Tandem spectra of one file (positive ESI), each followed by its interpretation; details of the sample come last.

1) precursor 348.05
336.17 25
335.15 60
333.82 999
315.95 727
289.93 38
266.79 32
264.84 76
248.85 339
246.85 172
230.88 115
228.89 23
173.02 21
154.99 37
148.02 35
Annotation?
Likely inorganic or metal-containing ion. Confidence 0.65. RT 15.7 min.

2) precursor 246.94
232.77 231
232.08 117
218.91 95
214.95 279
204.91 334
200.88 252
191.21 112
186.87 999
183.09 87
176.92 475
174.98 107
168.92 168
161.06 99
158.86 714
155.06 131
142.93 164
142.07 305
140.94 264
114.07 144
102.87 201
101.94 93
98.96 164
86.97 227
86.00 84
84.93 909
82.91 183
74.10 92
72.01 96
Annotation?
Likely inorganic or metal-containing ion. Confidence 0.65. RT 15.0 min.

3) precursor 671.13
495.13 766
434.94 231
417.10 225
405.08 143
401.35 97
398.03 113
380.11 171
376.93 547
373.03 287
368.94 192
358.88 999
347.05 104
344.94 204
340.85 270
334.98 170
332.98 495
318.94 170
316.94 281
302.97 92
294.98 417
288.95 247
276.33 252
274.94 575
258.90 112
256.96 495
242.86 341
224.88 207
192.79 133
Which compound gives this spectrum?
Likely inorganic or metal-containing ion. Confidence 0.65. RT 14.6 min.

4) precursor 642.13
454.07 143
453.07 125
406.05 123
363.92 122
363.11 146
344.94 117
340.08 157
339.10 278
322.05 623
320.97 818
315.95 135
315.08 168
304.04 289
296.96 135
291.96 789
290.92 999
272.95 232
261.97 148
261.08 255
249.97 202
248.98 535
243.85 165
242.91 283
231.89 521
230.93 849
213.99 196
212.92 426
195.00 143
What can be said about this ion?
Likely inorganic or metal-containing ion. Confidence 0.65. RT 14.1 min.

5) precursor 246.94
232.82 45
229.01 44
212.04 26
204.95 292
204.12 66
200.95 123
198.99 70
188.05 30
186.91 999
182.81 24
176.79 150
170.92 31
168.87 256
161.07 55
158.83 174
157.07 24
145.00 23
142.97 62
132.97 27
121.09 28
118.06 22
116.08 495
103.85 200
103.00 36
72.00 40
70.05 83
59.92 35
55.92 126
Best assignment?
Likely inorganic or metal-containing ion. Confidence 0.65. RT 16.0 min.

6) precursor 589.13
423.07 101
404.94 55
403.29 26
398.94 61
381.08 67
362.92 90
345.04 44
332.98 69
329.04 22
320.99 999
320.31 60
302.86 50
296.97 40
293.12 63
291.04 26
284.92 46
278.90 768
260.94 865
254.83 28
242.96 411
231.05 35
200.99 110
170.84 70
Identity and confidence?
Likely inorganic or metal-containing ion. Confidence 0.65. RT 13.4 min.

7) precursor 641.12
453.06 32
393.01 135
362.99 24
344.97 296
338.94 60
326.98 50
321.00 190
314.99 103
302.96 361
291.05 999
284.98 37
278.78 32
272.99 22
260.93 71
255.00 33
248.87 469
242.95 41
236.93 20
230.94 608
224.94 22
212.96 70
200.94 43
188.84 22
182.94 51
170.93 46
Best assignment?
Likely inorganic or metal-containing ion. Confidence 0.65. RT 14.3 min.

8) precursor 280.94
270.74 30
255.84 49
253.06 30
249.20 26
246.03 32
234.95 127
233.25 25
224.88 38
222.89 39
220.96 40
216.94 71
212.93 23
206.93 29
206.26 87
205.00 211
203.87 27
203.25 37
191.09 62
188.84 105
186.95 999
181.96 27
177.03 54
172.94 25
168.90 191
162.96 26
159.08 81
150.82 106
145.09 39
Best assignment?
Likely inorganic or metal-containing ion. Confidence 0.65. RT 16.2 min.

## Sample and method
Source given for the study: grassland soil
Mass spectrometer: Orbitrap Fusion
Study design: Water extract of grassland soil from a prairie biological station was analysed by LC-MS as a tutorial dataset.
Preparation in this study: Soil extracted with water; analysed by LC-MS on an Orbitrap Fusion.
Material: soil
Method: Orbitrap Fusion
Extract: water
Setting: prairie grassland
Study: Konza Prairie soil LCMS analysis
Repository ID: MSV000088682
